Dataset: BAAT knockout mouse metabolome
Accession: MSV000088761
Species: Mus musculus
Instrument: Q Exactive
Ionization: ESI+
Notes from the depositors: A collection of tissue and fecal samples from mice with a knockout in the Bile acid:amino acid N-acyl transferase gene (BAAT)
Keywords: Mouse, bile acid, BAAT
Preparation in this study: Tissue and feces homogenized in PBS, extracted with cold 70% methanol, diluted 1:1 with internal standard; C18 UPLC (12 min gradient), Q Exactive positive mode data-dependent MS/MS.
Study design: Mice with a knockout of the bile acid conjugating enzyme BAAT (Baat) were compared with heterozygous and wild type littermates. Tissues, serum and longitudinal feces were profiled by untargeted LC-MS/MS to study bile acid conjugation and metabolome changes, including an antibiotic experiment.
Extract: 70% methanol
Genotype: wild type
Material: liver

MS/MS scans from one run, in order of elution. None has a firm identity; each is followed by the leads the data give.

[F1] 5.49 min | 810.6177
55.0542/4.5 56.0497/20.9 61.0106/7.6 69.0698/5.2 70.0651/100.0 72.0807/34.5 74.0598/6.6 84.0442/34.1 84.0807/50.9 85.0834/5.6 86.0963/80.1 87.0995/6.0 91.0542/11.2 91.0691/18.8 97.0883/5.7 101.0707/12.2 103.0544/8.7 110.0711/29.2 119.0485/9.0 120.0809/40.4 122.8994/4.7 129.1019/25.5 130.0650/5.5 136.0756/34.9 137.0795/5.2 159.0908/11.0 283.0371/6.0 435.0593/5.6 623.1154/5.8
By mass alone: 86.0963 C5H12N+, 84.0807 C5H10N+, 70.0651 C4H8N+. Commonly read as 86.0963 (leucine or isoleucine immonium), 84.0807 (lysine or pipecolate immonium), 70.0651 (proline immonium), though other structures fit.

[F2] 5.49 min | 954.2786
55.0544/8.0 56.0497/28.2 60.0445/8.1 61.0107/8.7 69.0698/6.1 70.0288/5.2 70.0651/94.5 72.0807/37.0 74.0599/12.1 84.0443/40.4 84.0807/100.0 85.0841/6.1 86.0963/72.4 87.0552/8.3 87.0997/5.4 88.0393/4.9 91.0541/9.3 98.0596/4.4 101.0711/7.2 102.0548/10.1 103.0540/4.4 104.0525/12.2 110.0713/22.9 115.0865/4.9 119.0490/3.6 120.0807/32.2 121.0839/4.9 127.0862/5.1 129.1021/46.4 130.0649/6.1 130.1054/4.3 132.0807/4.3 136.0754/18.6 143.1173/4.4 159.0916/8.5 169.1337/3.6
By mass alone: 86.0963 C5H12N+, 84.0807 C5H10N+, 70.0651 C4H8N+. Commonly read as 86.0963 (leucine or isoleucine immonium), 84.0807 (lysine or pipecolate immonium), 70.0651 (proline immonium), though other structures fit.

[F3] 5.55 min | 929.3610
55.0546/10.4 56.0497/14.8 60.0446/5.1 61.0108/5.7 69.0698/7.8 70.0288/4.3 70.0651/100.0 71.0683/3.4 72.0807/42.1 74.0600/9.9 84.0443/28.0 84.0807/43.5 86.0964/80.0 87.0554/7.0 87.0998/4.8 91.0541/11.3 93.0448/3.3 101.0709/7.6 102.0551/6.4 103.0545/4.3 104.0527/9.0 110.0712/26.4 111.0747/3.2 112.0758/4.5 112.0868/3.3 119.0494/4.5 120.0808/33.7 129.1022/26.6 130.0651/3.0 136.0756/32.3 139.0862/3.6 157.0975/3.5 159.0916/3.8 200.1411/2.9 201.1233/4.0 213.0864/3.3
By mass alone: 86.0964 C5H12N+, 84.0807 C5H10N+, 70.0651 C4H8N+. Commonly read as 86.0964 (leucine or isoleucine immonium), 84.0807 (lysine or pipecolate immonium), 70.0651 (proline immonium), though other structures fit.

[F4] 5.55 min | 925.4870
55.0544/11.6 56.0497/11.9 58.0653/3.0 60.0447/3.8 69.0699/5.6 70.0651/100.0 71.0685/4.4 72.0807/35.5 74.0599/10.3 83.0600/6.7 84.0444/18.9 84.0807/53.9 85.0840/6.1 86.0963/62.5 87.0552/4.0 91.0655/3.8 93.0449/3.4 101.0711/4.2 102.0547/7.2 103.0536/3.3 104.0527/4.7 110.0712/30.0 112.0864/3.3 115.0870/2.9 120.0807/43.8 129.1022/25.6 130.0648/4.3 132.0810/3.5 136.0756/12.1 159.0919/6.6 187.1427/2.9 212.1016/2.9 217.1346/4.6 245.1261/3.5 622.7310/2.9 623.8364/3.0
By mass alone: 86.0963 C5H12N+, 84.0807 C5H10N+, 70.0651 C4H8N+. Commonly read as 86.0963 (leucine or isoleucine immonium), 84.0807 (lysine or pipecolate immonium), 70.0651 (proline immonium), though other structures fit.

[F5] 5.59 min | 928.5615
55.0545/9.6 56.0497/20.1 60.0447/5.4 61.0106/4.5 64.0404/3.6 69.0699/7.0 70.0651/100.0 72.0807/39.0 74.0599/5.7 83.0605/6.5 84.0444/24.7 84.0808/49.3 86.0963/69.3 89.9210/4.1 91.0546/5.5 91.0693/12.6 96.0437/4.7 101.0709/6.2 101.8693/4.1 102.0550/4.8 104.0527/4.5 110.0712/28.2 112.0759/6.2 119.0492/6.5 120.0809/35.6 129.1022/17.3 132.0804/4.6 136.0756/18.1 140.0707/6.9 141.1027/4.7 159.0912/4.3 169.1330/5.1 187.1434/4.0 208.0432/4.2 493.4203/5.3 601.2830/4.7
By mass alone: 86.0963 C5H12N+, 84.0808 C5H10N+, 70.0651 C4H8N+. Commonly read as 86.0963 (leucine or isoleucine immonium), 84.0808 (lysine or pipecolate immonium), 70.0651 (proline immonium), though other structures fit.

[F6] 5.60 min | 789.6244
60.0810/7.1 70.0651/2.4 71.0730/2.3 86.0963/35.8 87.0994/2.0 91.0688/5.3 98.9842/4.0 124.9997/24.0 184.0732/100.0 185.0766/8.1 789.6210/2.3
By mass alone: 86.0963 C5H12N+, 60.0810 C3H10N+.

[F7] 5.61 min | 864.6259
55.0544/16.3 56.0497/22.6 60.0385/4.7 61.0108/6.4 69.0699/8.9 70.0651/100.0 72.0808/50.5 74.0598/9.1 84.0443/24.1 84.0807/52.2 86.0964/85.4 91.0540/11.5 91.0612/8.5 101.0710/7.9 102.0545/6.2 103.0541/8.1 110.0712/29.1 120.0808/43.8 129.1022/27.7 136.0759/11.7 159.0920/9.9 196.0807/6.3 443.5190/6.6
By mass alone: 86.0964 C5H12N+, 84.0807 C5H10N+, 70.0651 C4H8N+. Commonly read as 86.0964 (leucine or isoleucine immonium), 84.0807 (lysine or pipecolate immonium), 70.0651 (proline immonium), though other structures fit.

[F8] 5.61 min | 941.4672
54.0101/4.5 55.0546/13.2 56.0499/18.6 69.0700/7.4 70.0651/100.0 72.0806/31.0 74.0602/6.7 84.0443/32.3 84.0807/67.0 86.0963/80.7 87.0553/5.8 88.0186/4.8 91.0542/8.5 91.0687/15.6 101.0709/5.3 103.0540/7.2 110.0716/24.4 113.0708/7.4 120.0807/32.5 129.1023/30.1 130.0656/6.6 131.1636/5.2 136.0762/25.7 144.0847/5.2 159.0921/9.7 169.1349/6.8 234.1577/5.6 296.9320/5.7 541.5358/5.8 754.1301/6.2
By mass alone: 86.0963 C5H12N+, 84.0807 C5H10N+, 70.0651 C4H8N+. Commonly read as 86.0963 (leucine or isoleucine immonium), 84.0807 (lysine or pipecolate immonium), 70.0651 (proline immonium), though other structures fit.
